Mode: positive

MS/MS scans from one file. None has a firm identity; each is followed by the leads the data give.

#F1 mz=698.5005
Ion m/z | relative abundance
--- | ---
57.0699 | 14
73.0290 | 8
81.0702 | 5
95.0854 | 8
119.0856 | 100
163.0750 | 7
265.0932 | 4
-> Formula candidates: C42H68NO7+ (score 0.79, explains 100%). Top candidate: [M+H]+ of C42H67NO7. Assuming C42H68NO7+: fragment formulas: 163.0750 C10H11O2+, 119.0856 C9H11+, 95.0854 C7H11+, 81.0702 C6H9+, 73.0290 C3H5O2+, 57.0699 C4H9+.

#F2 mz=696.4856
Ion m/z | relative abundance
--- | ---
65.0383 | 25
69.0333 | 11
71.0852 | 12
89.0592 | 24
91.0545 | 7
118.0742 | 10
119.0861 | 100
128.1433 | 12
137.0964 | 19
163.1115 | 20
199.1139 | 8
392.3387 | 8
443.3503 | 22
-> Fragments with one fitting formula: 137.0964 C9H13O+, 128.1433 C8H18N+, 119.0861 C9H11+, 91.0545 C7H7+, 89.0592 C4H9O2+, 71.0852 C5H11+, 69.0333 C4H5O+, 65.0383 C5H5+.

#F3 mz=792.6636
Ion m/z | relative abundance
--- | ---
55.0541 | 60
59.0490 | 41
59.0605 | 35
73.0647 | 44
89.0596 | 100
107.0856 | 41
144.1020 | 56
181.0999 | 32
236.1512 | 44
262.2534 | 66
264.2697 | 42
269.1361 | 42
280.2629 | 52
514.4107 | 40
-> Fragments with one fitting formula: 144.1020 C7H14NO2+, 107.0856 C8H11+, 89.0596 C4H9O2+, 73.0647 C4H9O+, 59.0605 C2H7N2+, 59.0490 C3H7O+, 55.0541 C4H7+.

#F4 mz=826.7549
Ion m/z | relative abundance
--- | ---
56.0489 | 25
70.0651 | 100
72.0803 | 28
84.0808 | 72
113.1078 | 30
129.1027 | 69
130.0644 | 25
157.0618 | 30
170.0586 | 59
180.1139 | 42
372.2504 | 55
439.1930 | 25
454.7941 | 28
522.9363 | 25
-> Fragments with one fitting formula: 130.0644 C9H8N+, 129.1027 C6H13N2O+, 113.1078 C6H13N2+, 84.0808 C5H10N+, 72.0803 C4H10N+, 70.0651 C4H8N+, 56.0489 C3H6N+.

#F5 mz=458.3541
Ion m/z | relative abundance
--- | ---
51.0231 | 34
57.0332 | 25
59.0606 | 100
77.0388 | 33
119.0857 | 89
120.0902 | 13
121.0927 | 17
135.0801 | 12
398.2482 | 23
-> Fragments with one fitting formula: 119.0857 C9H11+, 77.0388 C6H5+, 59.0606 C2H7N2+, 57.0332 C3H5O+, 51.0231 C4H3+.

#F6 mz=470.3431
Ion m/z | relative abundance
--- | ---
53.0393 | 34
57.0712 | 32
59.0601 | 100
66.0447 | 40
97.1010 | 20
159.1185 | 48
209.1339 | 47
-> Fragments with one fitting formula: 97.1010 C7H13+, 59.0601 C2H7N2+, 53.0393 C4H5+.

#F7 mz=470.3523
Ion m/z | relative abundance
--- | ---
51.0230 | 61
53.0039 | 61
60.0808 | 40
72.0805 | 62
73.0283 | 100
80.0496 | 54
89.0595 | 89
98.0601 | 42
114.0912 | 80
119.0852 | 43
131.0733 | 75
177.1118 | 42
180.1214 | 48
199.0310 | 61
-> Fragments with one fitting formula: 119.0852 C9H11+, 114.0912 C6H12NO+, 98.0601 C5H8NO+, 89.0595 C4H9O2+, 80.0496 C5H6N+, 73.0283 C3H5O2+, 72.0805 C4H10N+, 60.0808 C3H10N+, 51.0230 C4H3+.

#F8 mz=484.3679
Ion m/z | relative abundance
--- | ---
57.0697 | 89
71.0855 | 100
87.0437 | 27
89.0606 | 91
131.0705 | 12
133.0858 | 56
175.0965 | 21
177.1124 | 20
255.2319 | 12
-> Fragments with one fitting formula: 133.0858 C6H13O3+, 131.0705 C6H11O3+, 87.0437 C4H7O2+, 71.0855 C5H11+, 57.0697 C4H9+.

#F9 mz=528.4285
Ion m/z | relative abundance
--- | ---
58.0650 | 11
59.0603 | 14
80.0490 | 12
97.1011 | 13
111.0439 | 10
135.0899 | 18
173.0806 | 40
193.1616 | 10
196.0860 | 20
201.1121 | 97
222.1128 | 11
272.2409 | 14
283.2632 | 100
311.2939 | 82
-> Fragments with one fitting formula: 111.0439 C6H7O2+, 97.1011 C7H13+, 80.0490 C5H6N+, 59.0603 C2H7N2+, 58.0650 C3H8N+. Formula candidates: C30H58NO6+ (score 0.19, explains 73%).

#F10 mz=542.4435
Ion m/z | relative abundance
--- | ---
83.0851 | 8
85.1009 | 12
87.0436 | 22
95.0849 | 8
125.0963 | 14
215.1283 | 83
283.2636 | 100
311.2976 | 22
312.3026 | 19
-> Ion formula probably C31H60NO6+. Confidence 0.67.
Peak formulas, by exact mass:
  m/z 283.2636 C18H35O2+
  m/z 215.1283 C11H19O4+
  m/z 125.0963 C8H13O+
  m/z 95.0849 C7H11+
  m/z 87.0436 C4H7O2+
  m/z 85.1009 C6H13+
  m/z 83.0851 C6H11+
Chance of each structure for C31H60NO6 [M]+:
  CCCCCCCCCCCCCCCC(=O)OCC[N+](C)(C)CCOC(=O)CCCCCCCC(=O)O (in silico), p=0.15
  something else, p=0.85

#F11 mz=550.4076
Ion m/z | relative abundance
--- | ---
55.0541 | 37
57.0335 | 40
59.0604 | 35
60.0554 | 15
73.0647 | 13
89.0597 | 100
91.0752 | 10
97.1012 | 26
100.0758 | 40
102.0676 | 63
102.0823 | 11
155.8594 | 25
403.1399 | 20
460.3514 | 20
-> Fragments with one fitting formula: 100.0758 C5H10NO+, 97.1012 C7H13+, 91.0752 C4H11O2+, 89.0597 C4H9O2+, 73.0647 C4H9O+, 59.0604 C2H7N2+, 57.0335 C3H5O+, 55.0541 C4H7+. Formula candidates: C27H56N3O8+ (score 0.25, explains 83%).

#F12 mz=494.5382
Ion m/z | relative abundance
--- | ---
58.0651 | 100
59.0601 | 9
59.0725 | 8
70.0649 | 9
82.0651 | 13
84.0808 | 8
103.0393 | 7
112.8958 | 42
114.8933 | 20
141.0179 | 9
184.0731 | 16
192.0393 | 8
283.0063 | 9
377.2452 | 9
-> Fragments with one fitting formula: 103.0393 C4H7O3+, 84.0808 C5H10N+, 82.0651 C5H8N+, 70.0649 C4H8N+, 59.0601 C2H7N2+, 58.0651 C3H8N+.

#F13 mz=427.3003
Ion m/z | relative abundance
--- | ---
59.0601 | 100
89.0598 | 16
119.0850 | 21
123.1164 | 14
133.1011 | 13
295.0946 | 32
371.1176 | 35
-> Fragments with one fitting formula: 133.1011 C10H13+, 123.1164 C9H15+, 119.0850 C9H11+, 89.0598 C4H9O2+, 59.0601 C2H7N2+.

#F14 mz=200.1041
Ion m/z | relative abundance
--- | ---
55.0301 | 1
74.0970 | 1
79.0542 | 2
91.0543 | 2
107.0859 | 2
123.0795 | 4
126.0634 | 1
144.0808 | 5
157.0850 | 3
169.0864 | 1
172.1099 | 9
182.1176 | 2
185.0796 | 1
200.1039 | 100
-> Neutral losses: CO to 172.1099. Fragments with one fitting formula: 169.0864 C9H13O3+, 144.0808 C10H10N+, 107.0859 C8H11+, 91.0543 C7H7+, 79.0542 C6H7+, 74.0970 C4H12N+.

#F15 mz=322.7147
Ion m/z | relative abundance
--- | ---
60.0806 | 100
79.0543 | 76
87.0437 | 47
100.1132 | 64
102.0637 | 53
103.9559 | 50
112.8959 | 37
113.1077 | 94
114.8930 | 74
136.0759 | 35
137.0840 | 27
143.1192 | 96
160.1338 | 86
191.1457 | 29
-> Fragments with one fitting formula: 113.1077 C6H13N2+, 87.0437 C4H7O2+, 79.0543 C6H7+, 60.0806 C3H10N+.
